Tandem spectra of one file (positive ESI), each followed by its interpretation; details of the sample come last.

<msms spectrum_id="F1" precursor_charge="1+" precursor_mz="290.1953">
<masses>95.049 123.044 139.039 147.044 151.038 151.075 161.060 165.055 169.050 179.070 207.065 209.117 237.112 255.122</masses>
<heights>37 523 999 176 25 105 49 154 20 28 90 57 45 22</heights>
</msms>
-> Not annotated. It comes off at 79 s.

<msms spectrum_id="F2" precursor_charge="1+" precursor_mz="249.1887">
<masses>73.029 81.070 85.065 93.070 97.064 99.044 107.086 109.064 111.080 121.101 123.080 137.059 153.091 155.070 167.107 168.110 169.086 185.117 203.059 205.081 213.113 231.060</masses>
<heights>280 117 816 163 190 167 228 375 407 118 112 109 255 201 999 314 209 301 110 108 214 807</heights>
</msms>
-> Unknown. It comes off at 84 s.

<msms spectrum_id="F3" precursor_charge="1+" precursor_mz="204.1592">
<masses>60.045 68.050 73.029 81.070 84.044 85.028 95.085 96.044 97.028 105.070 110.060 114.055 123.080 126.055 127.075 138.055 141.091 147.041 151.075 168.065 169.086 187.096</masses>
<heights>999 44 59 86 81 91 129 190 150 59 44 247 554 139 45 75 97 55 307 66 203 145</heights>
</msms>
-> Likely formula C10H21NO3 ([M+H]+, ion C10H22NO3+). Estimated probability 0.76. It comes off at 80 s.
Annotated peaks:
- m/z 60.045 C2H6NO+
- m/z 68.050 C4H6N+
- m/z 73.029 C3H5O2+
- m/z 81.070 C6H9+
- m/z 84.044 C4H6NO+
- m/z 85.028 C4H5O2+
- m/z 95.085 C7H11+
- m/z 96.044 C5H6NO+
- m/z 97.028 C5H5O2+
- m/z 105.070 C8H9+ loss of C2H13NO3
- m/z 110.060 C6H8NO+ loss of C4H14O2
- m/z 123.080 C8H11O+ loss of C2H11NO2
- m/z 127.075 C7H11O2+ loss of C3H11NO
- m/z 141.091 C8H13O2+ loss of C2H9NO
Possible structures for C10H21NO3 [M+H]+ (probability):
- CCCCCC(C)NC(CO)C(=O)O, p=7%
- not listed, p=93%

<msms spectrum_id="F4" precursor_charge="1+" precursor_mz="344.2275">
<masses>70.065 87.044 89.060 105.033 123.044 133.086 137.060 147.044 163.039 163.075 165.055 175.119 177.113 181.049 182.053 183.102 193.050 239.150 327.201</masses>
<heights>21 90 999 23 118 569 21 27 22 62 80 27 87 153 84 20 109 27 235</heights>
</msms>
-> Likely heptaethylene glycol, OCCOCCOCCOCCOCCOCCOCCO (C14H30O8, [M+NH4]+). Estimated probability 0.78. It comes off at 84 s.
Annotated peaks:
- m/z 87.044 C4H7O2+
- m/z 89.060 C4H9O2+
- m/z 123.044 C7H7O2+
- m/z 133.086 C6H13O3+
- m/z 163.075 C10H11O2+
- m/z 165.055 C9H9O3+
- m/z 177.113 C8H17O4+
- m/z 327.201 C14H31O8+ loss of NH3
Possible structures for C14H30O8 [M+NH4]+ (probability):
- heptaethylene glycol, OCCOCCOCCOCCOCCOCCOCCO, p=78%
- not listed, p=22%

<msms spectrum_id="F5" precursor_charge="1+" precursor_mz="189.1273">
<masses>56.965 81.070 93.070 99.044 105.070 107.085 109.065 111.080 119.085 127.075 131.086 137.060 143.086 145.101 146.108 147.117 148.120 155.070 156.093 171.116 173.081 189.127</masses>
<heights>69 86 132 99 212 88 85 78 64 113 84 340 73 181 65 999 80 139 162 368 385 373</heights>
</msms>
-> Best ion formula, uncertain: C13H17O+. Estimated probability 0.78. It comes off at 67 s.
Annotated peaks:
- m/z 81.070 C6H9+
- m/z 93.070 C7H9+ loss of C6H8O
- m/z 105.070 C8H9+ loss of C5H8O
- m/z 107.085 C8H11+ loss of C5H6O
- m/z 109.065 C7H9O+ loss of C6H8
- m/z 111.080 C7H11O+ loss of C6H6
- m/z 119.085 C9H11+ loss of C4H6O
- m/z 131.086 C10H11+ loss of C3H6O
- m/z 143.086 C11H11+ loss of C2H6O
- m/z 145.101 C11H13+ loss of C2H4O
- m/z 147.117 C11H15+ loss of C2H2O
- m/z 156.093 C12H12+•
- m/z 171.116 C13H15+ loss of H2O
- m/z 189.127 C13H17O+ precursor

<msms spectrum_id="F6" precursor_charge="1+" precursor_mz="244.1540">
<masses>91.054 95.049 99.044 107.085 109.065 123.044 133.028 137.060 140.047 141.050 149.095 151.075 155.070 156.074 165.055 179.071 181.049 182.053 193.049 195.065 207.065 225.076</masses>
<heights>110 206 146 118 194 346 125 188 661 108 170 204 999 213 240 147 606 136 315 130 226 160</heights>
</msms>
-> Likely formula C12H18O4 ([M+NH4]+, ion C12H22NO4+). Estimated probability 0.77. It comes off at 75 s.
Annotated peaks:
- m/z 91.054 C7H7+
- m/z 95.049 C6H7O+
- m/z 99.044 C5H7O2+
- m/z 107.085 C8H11+
- m/z 109.065 C7H9O+
- m/z 123.044 C7H7O2+
- m/z 133.028 C8H5O2+
- m/z 140.047 C7H8O3+•
- m/z 149.095 C10H13O+ loss of C2H9NO3
- m/z 151.075 C9H11O2+ loss of C3H11NO2
- m/z 155.070 C8H11O3+ loss of C4H11NO

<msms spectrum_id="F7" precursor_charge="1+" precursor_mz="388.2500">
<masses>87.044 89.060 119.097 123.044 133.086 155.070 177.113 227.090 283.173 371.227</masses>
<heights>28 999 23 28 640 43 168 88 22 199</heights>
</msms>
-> By mass alone: 133.086 C6H13O3+, 89.060 C4H9O2+. Tentative formulas, best first: C20H38NO4S+, score 0.30. It comes off at 68 s.

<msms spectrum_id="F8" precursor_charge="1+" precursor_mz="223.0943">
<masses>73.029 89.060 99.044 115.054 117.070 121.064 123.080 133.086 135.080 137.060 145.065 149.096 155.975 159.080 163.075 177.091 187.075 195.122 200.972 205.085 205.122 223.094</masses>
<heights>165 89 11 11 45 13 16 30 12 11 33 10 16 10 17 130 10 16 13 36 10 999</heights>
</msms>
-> Likely formula C10H16O4 ([M+Na]+, ion C10H16NaO4+). This ion alone may not settle the call. Estimated probability 0.77. It comes off at 82 s.
Annotated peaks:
- m/z 73.029 C3H5O2+
- m/z 89.060 C4H9O2+
- m/z 99.044 C5H7O2+
- m/z 115.054 C9H7+
- m/z 117.070 C9H9+
- m/z 121.064 C8H9O+
- m/z 123.080 C8H11O+
- m/z 133.086 C6H13O3+ loss of C4H3NaO
- m/z 135.080 C9H11O+ loss of CH5NaO3
- m/z 137.060 C8H9O2+ loss of C2H7NaO2
- m/z 145.065 C10H9O+ loss of H7NaO3
- m/z 149.096 C10H13O+ loss of H3NaO3
- m/z 163.075 C10H11O2+ loss of H5NaO2
- m/z 223.094 C10H16NaO4+ precursor

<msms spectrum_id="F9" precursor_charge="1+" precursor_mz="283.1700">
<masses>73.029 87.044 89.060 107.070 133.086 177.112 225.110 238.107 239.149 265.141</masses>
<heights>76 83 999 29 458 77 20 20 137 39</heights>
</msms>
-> By mass alone: 133.086 C6H13O3+, 89.060 C4H9O2+, 87.044 C4H7O2+, 73.029 C3H5O2+. It comes off at 76 s.

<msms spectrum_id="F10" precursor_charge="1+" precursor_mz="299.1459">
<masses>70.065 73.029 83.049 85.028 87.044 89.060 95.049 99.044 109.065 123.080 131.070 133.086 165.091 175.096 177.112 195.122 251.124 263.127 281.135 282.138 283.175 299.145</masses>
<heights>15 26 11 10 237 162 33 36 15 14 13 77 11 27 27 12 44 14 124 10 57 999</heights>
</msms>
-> Best ion formula, uncertain: C13H24NaO6+. This scan alone may not settle the call. Estimated probability 0.61. It comes off at 77 s.
Annotated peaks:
- m/z 73.029 C3H5O2+
- m/z 83.049 C5H7O+
- m/z 85.028 C4H5O2+
- m/z 87.044 C4H7O2+
- m/z 89.060 C4H9O2+
- m/z 95.049 C6H7O+
- m/z 99.044 C5H7O2+
- m/z 109.065 C7H9O+
- m/z 123.080 C8H11O+
- m/z 131.070 C6H11O3+
- m/z 133.086 C6H13O3+
- m/z 165.091 C10H13O2+
- m/z 175.096 C8H15O4+
- m/z 177.112 C8H17O4+
- m/z 195.122 C8H19O5+
- m/z 251.124 C12H20NaO4+ loss of CH4O2
- m/z 281.135 C13H22NaO5+ loss of H2O
- m/z 299.145 C13H24NaO6+ precursor

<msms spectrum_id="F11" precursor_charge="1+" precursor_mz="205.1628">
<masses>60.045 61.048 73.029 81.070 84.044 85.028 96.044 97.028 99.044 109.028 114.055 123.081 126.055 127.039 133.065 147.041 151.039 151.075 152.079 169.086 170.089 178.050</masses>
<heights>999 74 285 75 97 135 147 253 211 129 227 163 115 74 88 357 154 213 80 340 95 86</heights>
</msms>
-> Best ion formula, uncertain: C10H22NO3+. The selected precursor is its M+1 isotope peak. Estimated probability 0.72. It comes off at 69 s.

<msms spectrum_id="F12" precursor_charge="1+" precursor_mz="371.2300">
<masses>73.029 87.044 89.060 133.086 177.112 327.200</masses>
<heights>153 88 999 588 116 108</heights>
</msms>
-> [M+H]+ of C16H34O9; probably Octaethylene glycol, OCCOCCOCCOCCOCCOCCOCCOCCO or a near isomer. Estimated probability 0.77. It comes off at 69 s.
Annotated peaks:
- m/z 73.029 C3H5O2+
- m/z 87.044 C4H7O2+
- m/z 89.060 C4H9O2+
- m/z 133.086 C6H13O3+
- m/z 177.112 C8H17O4+
- m/z 327.200 C14H31O8+ loss of C2H4O
Possible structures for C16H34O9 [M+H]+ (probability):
- Octaethylene glycol, OCCOCCOCCOCCOCCOCCOCCOCCO, p=46%
- not listed, p=54%

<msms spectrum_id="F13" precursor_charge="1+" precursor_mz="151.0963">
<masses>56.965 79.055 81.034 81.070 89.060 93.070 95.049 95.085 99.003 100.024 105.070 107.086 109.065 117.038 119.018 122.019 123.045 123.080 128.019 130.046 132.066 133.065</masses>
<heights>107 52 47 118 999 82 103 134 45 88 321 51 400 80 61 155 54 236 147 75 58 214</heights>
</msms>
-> Tentatively Triethylene glycol, OCCOCCOCCO (C6H14O4, [M+H]+). Much of the strong signal is not assigned to this ion. It comes off at 74 s.

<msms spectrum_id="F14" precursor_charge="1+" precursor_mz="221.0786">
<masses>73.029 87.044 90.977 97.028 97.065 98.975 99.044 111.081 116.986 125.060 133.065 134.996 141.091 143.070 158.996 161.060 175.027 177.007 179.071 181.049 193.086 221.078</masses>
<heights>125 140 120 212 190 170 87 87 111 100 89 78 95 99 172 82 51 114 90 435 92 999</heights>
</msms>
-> Likely formula C10H14O4 ([M+Na]+, ion C10H14NaO4+). This ion alone may not settle the call. Estimated probability 0.83. It comes off at 71 s.
Annotated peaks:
- m/z 73.029 C3H5O2+
- m/z 87.044 C4H7O2+
- m/z 97.028 C5H5O2+
- m/z 97.065 C6H9O+
- m/z 99.044 C5H7O2+
- m/z 111.081 C7H11O+
- m/z 125.060 C7H9O2+ loss of C3H5NaO2
- m/z 133.065 C9H9O+ loss of CH5NaO3
- m/z 141.091 C8H13O2+ loss of C2HNaO2
- m/z 143.070 C7H11O3+ loss of C3H3NaO
- m/z 161.060 C10H9O2+ loss of H5NaO2
- m/z 179.071 C10H11O3+ loss of H3NaO
- m/z 221.078 C10H14NaO4+ precursor

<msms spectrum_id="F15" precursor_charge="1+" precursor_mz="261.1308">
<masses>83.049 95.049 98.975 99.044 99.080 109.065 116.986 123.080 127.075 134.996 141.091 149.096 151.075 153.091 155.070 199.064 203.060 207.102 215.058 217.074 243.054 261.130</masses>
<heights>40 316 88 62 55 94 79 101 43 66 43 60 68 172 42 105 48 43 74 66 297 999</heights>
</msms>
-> Likely pentaethylene glycol, OCCOCCOCCOCCOCCO (C10H22O6, [M+Na]+). This ion alone may not settle the call. Estimated probability 0.78. It comes off at 83 s.
Annotated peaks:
- m/z 83.049 C5H7O+
- m/z 95.049 C6H7O+
- m/z 99.044 C5H7O2+
- m/z 99.080 C6H11O+
- m/z 109.065 C7H9O+
- m/z 123.080 C8H11O+
- m/z 127.075 C7H11O2+
- m/z 141.091 C8H13O2+
- m/z 151.075 C9H11O2+
- m/z 153.091 C9H13O2+
- m/z 155.070 C8H11O3+
- m/z 261.130 C10H22NaO6+ precursor

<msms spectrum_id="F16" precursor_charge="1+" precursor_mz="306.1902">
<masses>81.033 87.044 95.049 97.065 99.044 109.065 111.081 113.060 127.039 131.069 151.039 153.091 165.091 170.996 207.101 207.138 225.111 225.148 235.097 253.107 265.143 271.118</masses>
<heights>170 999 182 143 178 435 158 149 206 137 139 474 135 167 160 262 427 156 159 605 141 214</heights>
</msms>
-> Best ion formula, uncertain: C14H28NO6+. Estimated probability 0.58. It comes off at 66 s.
Annotated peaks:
- m/z 81.033 C5H5O+
- m/z 87.044 C4H7O2+
- m/z 95.049 C6H7O+
- m/z 97.065 C6H9O+
- m/z 99.044 C5H7O2+
- m/z 109.065 C7H9O+
- m/z 111.081 C7H11O+
- m/z 113.060 C6H9O2+
- m/z 127.039 C6H7O3+
- m/z 131.069 C6H11O3+
- m/z 151.039 C8H7O3+
- m/z 153.091 C9H13O2+
- m/z 165.091 C10H13O2+
- m/z 207.101 C12H15O3+ loss of C2H13NO3
- m/z 207.138 C13H19O2+ loss of CH9NO4
- m/z 225.111 C12H17O4+ loss of C2H11NO2
- m/z 225.148 C13H21O3+ loss of CH7NO3

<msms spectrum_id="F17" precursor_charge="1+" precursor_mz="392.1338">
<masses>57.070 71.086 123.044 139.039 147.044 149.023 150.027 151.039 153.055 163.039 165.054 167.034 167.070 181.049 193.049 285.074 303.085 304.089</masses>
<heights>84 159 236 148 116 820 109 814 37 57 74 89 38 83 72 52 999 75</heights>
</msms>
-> Likely formula C19H18O8 ([M+NH4]+, ion C19H22NO8+). Estimated probability 0.88. It comes off at 81 s.
Annotated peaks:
- m/z 57.070 C4H9+
- m/z 71.086 C5H11+
- m/z 123.044 C7H7O2+
- m/z 139.039 C7H7O3+
- m/z 147.044 C9H7O2+
- m/z 149.023 C8H5O3+
- m/z 151.039 C8H7O3+
- m/z 163.039 C9H7O3+
- m/z 165.054 C9H9O3+
- m/z 167.034 C8H7O4+
- m/z 181.049 C9H9O4+
- m/z 193.049 C10H9O4+
- m/z 303.085 C16H15O6+ loss of C3H7NO2

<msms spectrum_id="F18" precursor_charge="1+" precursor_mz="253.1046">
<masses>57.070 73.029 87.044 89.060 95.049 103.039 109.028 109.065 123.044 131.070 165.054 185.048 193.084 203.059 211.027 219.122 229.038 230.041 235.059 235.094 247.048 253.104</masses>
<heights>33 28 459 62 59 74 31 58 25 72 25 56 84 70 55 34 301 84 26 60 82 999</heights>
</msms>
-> Likely formula C11H18O5 ([M+Na]+, ion C11H18NaO5+). Estimated probability 0.71. It comes off at 72 s.
Annotated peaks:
- m/z 57.070 C4H9+
- m/z 73.029 C3H5O2+
- m/z 87.044 C4H7O2+
- m/z 89.060 C4H9O2+
- m/z 95.049 C6H7O+
- m/z 103.039 C4H7O3+
- m/z 109.028 C6H5O2+
- m/z 109.065 C7H9O+
- m/z 123.044 C7H7O2+
- m/z 131.070 C6H11O3+
- m/z 165.054 C9H9O3+ loss of C2H9NaO2
- m/z 193.084 C9H14NaO3+ loss of C2H4O2
- m/z 235.094 C11H16NaO4+ loss of H2O
- m/z 253.104 C11H18NaO5+ precursor

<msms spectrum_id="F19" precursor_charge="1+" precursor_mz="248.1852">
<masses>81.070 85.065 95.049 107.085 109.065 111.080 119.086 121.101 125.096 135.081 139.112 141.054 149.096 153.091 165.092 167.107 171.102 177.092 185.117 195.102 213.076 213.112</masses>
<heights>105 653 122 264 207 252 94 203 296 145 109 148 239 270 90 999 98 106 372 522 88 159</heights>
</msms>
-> Likely formula C12H22O4 ([M+NH4]+, ion C12H26NO4+). Estimated probability 0.84. It comes off at 73 s.
Annotated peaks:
- m/z 81.070 C6H9+
- m/z 85.065 C5H9O+
- m/z 95.049 C6H7O+
- m/z 107.085 C8H11+
- m/z 109.065 C7H9O+
- m/z 111.080 C7H11O+
- m/z 119.086 C9H11+
- m/z 121.101 C9H13+
- m/z 125.096 C8H13O+
- m/z 135.081 C9H11O+
- m/z 139.112 C9H15O+
- m/z 149.096 C10H13O+ loss of C2H13NO3
- m/z 153.091 C9H13O2+ loss of C3H13NO2
- m/z 167.107 C10H15O2+ loss of C2H11NO2
- m/z 185.117 C10H17O3+ loss of C2H9NO

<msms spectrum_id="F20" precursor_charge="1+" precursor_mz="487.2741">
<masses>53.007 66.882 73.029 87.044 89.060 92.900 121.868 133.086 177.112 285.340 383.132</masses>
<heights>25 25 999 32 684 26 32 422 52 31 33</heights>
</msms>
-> Best ion formula, uncertain: C21H43O12+. Estimated probability 0.54. It comes off at 73 s.
Annotated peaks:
- m/z 73.029 C3H5O2+
- m/z 89.060 C4H9O2+
- m/z 133.086 C6H13O3+
- m/z 177.112 C8H17O4+
Possible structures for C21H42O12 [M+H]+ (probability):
- O=COCCOCCOCCOCCOCCOCCOCCOCCOCCOCCO (in silico), p=14%
- not listed, p=86%

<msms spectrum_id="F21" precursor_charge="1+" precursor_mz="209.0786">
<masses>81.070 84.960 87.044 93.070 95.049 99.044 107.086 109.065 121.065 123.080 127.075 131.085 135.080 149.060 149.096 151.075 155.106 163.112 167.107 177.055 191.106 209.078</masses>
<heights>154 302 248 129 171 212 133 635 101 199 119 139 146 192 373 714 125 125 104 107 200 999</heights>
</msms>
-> Likely formula C9H14O4 ([M+Na]+, ion C9H14NaO4+). This ion alone may not settle the call. Estimated probability 0.79. It comes off at 72 s.
Annotated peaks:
- m/z 81.070 C6H9+
- m/z 87.044 C4H7O2+
- m/z 93.070 C7H9+
- m/z 95.049 C6H7O+
- m/z 99.044 C5H7O2+
- m/z 107.086 C8H11+
- m/z 109.065 C7H9O+
- m/z 121.065 C8H9O+ loss of CH5NaO3
- m/z 123.080 C8H11O+ loss of CH3NaO3
- m/z 127.075 C7H11O2+ loss of C2H3NaO2
- m/z 135.080 C9H11O+ loss of H3NaO3
- m/z 149.060 C9H9O2+ loss of H5NaO2
- m/z 151.075 C9H11O2+ loss of H3NaO2
- m/z 209.078 C9H14NaO4+ precursor

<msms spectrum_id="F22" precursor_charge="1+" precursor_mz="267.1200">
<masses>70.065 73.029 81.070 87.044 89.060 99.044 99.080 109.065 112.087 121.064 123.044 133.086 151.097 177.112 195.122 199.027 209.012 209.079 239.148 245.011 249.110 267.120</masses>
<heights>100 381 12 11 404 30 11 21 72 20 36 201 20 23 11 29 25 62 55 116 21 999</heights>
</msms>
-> By mass alone: 133.086 C6H13O3+, 112.087 C5H10N3+, 109.065 C7H9O+, 99.044 C5H7O2+, 89.060 C4H9O2+, 73.029 C3H5O2+, 70.065 C4H8N+. Tentative formulas, best first: C10H15N6O3+, score 0.11. It comes off at 79 s.

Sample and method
Source given for the study: environmental samples
Instrument: Q Exactive
Preparation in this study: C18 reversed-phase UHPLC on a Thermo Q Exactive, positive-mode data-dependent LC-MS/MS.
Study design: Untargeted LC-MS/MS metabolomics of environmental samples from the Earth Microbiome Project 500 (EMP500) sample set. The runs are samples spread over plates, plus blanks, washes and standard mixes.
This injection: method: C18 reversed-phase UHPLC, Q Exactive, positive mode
Study: EMP 500 Metabolomics
